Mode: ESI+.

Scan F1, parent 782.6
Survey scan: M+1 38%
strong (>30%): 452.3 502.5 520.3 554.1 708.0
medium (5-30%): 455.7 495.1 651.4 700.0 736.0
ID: Tentative composition C44H81NO8P+. This spectrum alone may not be enough to confirm it. Elutes at 2399 s. Collision energy 35.

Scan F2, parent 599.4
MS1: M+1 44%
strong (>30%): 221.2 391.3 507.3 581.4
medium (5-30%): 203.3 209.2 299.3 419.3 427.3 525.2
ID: Tentative composition C40H55O4+. This spectrum alone may not be enough to confirm it. Elutes at 2399 s. Collision energy 35.

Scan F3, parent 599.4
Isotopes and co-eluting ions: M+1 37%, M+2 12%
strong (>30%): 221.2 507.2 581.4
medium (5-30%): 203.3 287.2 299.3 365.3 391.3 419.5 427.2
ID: Tentative composition C40H55O4+. This spectrum alone may not be enough to confirm it. Elutes at 2401 s. Collision energy 35.

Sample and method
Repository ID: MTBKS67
